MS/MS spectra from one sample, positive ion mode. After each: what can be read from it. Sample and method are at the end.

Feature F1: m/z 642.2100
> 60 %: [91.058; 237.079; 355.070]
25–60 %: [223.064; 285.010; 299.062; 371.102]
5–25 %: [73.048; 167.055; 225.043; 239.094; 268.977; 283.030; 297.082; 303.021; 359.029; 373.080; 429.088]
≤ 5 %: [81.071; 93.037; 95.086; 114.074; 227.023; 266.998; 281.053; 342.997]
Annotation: Reads as siloxane background ion. Estimated probability 0.95. tR 15.0 min.

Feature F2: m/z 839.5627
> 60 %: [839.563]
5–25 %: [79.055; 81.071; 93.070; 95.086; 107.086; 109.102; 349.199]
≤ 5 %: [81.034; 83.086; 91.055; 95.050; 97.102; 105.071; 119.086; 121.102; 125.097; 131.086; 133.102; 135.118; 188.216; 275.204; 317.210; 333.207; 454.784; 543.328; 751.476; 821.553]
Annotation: Ion formula probably C45H79N2O12+. This ion alone may not settle the call. Estimated probability 0.63. tR 15.0 min.
Fragment ions: 79.055 C6H7+; 81.034 C5H5O+; 81.071 C6H9+; 83.086 C6H11+; 91.055 C7H7+; 93.070 C7H9+; 95.050 C6H7O+; 95.086 C7H11+; 97.102 C7H13+; 105.071 C8H9+; 107.086 C8H11+; 109.102 C8H13+; 119.086 C9H11+; 121.102 C9H13+; 125.097 C8H13O+; 131.086 C10H11+; 133.102 C10H13+; 135.118 C10H15+; 333.207 C20H29O4+; 543.328 C27H47N2O9+; 751.476 C40H67N2O11+; 821.553 C45H77N2O11+; 839.563 C45H79N2O12+ (precursor)

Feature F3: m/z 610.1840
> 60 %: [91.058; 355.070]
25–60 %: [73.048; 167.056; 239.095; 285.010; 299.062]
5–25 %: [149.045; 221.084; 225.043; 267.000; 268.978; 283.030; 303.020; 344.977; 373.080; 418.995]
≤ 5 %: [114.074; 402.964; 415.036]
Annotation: Reads as siloxane background ion. Estimated probability 0.95. tR 15.0 min.

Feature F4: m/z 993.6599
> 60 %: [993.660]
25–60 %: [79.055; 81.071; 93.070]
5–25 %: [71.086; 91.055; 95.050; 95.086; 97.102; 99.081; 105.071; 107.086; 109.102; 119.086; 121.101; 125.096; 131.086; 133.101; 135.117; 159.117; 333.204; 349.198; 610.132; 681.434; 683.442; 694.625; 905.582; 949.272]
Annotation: Small ions: 159.117 C12H15+, 135.117 C10H15+, 133.101 C10H13+, 131.086 C10H11+, 125.096 C8H13O+, 121.101 C9H13+, 119.086 C9H11+, 109.102 C8H13+, 107.086 C8H11+, 99.081 C6H11O+, 95.086 C7H11+, 93.070 C7H9+, 91.055 C7H7+, 81.071 C6H9+, 79.055 C6H7+. Commonly read as 91.055 (benzyl or tropylium), though other structures fit. tR 15.1 min.

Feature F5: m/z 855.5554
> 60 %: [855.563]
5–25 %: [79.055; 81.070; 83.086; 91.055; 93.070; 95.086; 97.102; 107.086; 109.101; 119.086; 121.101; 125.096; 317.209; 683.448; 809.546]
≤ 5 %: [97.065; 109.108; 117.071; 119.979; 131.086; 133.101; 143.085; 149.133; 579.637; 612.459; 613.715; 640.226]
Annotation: Small ions: 149.133 C11H17+, 143.085 C11H11+, 131.086 C10H11+, 125.096 C8H13O+, 121.101 C9H13+, 109.101 C8H13+, 107.086 C8H11+, 97.065 C6H9O+, 95.086 C7H11+, 93.070 C7H9+, 91.055 C7H7+, 83.086 C6H11+, 81.070 C6H9+. Commonly read as 91.055 (benzyl or tropylium), though other structures fit. tR 15.1 min.

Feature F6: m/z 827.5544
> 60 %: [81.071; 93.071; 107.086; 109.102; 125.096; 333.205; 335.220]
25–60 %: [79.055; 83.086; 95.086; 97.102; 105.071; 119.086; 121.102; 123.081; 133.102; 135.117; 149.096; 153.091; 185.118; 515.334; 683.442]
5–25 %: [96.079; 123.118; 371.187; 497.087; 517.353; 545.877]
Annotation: Small ions: 149.096 C10H13O+, 135.117 C10H15+, 133.102 C10H13+, 125.096 C8H13O+, 123.081 C8H11O+, 121.102 C9H13+, 107.086 C8H11+, 97.102 C7H13+, 95.086 C7H11+, 79.055 C6H7+. tR 15.1 min.

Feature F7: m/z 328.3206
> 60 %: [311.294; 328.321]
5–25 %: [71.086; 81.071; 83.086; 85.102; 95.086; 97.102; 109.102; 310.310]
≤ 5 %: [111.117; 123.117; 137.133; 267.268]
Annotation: Likely NAE 18:0, CCCCCCCCCCCCCCCCCC(=O)NCCO or a close isomer (C20H41NO2, [M+H]+). Estimated probability 0.82. tR 15.2 min.
Fragment ions: 71.086 C5H11+; 81.071 C6H9+; 83.086 C6H11+; 85.102 C6H13+; 95.086 C7H11+; 97.102 C7H13+; 109.102 C8H13+; 123.117 C9H15+; 310.310 C20H40NO+; 311.294 C20H39O2+; 328.321 C20H42NO2+ (precursor)
Possible structures for C20H41NO2 [M+H]+ (probability): NAE 18:0, CCCCCCCCCCCCCCCCCC(=O)NCCO: 0.82; not listed: 0.18

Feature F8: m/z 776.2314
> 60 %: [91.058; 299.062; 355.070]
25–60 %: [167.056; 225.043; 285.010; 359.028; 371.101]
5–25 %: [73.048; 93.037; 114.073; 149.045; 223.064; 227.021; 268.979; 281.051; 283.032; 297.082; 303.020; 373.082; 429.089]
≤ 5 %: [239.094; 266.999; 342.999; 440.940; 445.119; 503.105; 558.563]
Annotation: Reads as siloxane background ion. Estimated probability 0.95. tR 15.2 min.

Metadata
Sample origin: Streptomyces clavuligerus
Mass spectrometer: Q Exactive
Genotype: nocE overexpression
Extract: methanol
Study: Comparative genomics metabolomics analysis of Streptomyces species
